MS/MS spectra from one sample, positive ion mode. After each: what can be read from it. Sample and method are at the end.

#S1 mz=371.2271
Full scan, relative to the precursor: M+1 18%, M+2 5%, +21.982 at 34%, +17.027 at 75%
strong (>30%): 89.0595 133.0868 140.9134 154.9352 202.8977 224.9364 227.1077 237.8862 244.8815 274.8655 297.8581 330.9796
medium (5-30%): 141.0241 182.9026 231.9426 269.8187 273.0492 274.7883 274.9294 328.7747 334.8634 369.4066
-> No annotation. It comes off at 3.0 min. CE 15.

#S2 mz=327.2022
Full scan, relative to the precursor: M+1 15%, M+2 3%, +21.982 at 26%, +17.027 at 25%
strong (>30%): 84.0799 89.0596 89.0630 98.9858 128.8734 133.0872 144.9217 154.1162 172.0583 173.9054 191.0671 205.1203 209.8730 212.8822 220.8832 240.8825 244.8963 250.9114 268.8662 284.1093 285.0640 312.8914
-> No annotation. It comes off at 2.8 min. CE 15.

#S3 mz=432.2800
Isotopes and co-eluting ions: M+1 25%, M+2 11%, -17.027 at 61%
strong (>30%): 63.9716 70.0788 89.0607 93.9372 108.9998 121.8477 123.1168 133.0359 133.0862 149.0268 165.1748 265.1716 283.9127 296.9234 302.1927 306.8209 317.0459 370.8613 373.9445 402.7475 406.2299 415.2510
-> Ion formula probably C18H42NO10+. This spectrum alone may not be enough to confirm it. Some main peaks are unassigned, so the spectrum may be mixed. It comes off at 3.1 min. CE 15.

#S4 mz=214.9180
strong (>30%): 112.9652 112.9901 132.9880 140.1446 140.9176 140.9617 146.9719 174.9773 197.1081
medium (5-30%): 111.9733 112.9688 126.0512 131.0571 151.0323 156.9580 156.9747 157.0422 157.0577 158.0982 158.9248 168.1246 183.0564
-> Losses from the precursor: C2H2O3 to 140.9176. The spectrum may be mixed. It comes off at 2.9 min. CE 15.

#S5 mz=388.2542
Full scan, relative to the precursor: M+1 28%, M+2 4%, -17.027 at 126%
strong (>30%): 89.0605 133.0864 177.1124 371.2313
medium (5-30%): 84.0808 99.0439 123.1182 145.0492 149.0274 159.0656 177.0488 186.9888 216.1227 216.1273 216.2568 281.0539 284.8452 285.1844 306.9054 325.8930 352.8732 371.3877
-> Ion formula probably C16H38NO9+. This spectrum alone may not be enough to confirm it. It comes off at 2.8 min. CE 15.

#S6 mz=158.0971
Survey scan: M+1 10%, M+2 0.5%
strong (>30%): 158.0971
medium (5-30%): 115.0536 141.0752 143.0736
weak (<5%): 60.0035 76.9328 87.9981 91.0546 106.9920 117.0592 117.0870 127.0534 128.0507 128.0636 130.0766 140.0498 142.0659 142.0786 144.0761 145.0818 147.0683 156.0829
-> Likely formula C11H11N ([M+H]+, ion C11H12N+). A better scan would help confirm this. It comes off at 3.0 min. CE 15.
Peaks: 158.0971: precursor; 143.0736: C10H9N+•; 142.0659: C10H8N+ (loss of CH4); 128.0507: C9H6N+ (loss of C2H6); 127.0534: C10H7+ (loss of CH5N); 115.0536: C9H7+ (loss of C2H5N); 91.0546: C7H7+ (loss of C4H5N)

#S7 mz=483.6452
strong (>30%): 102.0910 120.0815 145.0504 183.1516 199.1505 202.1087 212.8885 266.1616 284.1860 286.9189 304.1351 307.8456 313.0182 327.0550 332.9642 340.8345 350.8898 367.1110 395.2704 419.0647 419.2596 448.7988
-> Reads as multiply charged ion. Another ion of the same compound would help confirm this. The spectrum may be mixed. It comes off at 3.0 min. CE 15.

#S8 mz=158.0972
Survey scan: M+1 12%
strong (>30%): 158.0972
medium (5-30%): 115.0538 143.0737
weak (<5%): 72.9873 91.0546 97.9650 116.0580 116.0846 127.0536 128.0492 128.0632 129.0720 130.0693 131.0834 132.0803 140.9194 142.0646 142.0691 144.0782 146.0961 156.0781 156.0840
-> Likely formula C11H11N ([M+H]+, ion C11H12N+). It comes off at 2.8 min. CE 15.
Peaks: 158.0972: precursor; 143.0737: C10H9N+•; 142.0646: C10H8N+ (loss of CH4); 115.0538: C9H7+ (loss of C2H5N); 91.0546: C7H7+ (loss of C4H5N)

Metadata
Mass spectrometer: Waters SYNAPT G2-S
